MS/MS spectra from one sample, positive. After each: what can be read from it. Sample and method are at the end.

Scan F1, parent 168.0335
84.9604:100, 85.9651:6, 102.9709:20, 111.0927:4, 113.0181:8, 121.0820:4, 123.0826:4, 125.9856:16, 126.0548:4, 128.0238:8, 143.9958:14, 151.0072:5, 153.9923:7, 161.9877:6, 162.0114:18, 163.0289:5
Reads as inorganic or metal-containing ion. RT = 1.3 min

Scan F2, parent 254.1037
119.0522:7, 123.0408:9, 129.1375:8, 136.0767:99 <C8H10NO+ loss of C4H6O4>, 137.0796:19, 139.1097:8, 144.1066:9, 161.0988:9, 165.0554:18 <C9H9O3+ loss of C3H7NO2>, 166.0755:7, 182.0871:22, 199.9990:9, 206.0730:7, 207.1026:7, 208.0976:100 <C11H14NO3+ loss of CH2O2>, 213.0076:7, 221.0378:7, 231.0152:6, 232.0410:10, 237.2290:8, 242.1990:8, 254.1030:22 <C12H16NO5+ precursor>
[M+H]+ of C12H15NO5; a weak lead is N-Lactoyl-tyrosine (N-Lac-Tyr), CC(O)C(=O)NC(Cc1ccc(O)cc1)C(=O)O or something close to it. A better scan would help confirm this. RT = 1.6 min.
Structure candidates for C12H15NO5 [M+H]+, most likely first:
  N-Lactoyl-tyrosine (N-Lac-Tyr), CC(O)C(=O)NC(Cc1ccc(O)cc1)C(=O)O, p=0.36
  COCC(=O)NC(Cc1ccc(O)cc1)C(=O)O, p=0.10
  none of these, p=0.54

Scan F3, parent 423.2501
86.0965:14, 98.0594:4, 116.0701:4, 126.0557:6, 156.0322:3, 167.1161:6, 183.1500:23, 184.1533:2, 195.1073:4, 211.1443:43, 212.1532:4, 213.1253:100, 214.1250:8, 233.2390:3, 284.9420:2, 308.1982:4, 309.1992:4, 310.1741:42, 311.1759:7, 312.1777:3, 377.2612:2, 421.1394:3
Low-mass fragments fit 126.0557 C6H8NO2+, 86.0965 C5H12N+. RT = 2.0 min

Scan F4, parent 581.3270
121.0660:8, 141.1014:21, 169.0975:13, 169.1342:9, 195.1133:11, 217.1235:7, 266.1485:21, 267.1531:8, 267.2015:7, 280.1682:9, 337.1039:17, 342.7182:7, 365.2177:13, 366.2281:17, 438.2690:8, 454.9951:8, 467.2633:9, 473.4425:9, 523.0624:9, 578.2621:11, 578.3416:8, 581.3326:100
Low-mass fragments fit 121.0660 C8H9O+. RT = 2.1 min

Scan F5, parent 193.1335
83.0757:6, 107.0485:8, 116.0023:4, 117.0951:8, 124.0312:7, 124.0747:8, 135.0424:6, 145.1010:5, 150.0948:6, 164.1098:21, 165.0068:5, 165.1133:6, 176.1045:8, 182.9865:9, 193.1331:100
Ion formula probably C11H17N2O+. RT = 2.4 min

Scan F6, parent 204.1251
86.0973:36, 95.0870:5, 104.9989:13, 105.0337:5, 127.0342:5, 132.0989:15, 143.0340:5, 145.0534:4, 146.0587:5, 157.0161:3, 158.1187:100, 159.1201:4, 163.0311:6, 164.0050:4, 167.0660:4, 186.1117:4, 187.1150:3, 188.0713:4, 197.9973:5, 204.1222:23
Precursor loses CH2O2 to 158.1187. Low-mass fragments fit 158.1187 C8H16NO2+, 86.0973 C5H12N+. Often a marker: 86.0973 (leucine or isoleucine immonium); isomers are possible. RT = 2.4 min

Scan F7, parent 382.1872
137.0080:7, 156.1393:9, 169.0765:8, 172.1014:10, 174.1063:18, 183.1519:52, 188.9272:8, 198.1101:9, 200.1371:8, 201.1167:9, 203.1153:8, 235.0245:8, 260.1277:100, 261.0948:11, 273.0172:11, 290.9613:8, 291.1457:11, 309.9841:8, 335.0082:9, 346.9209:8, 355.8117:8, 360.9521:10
Low-mass fragments fit 156.1393 C9H18NO+. RT = 3.0 min

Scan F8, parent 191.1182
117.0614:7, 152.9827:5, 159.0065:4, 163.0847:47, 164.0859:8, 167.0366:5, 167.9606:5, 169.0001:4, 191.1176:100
Ion formula C11H15N2O+; adduct and structure open. A better scan would help confirm this. RT = 3.5 min

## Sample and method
Species: Homo sapiens
Mass spectrometer: impact
Clinical group: healthy
Time: day 12
Method: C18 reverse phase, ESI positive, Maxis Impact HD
Extract: ethanol-water (9:1)
Material: feces
Dataset: Malawi Legume Study
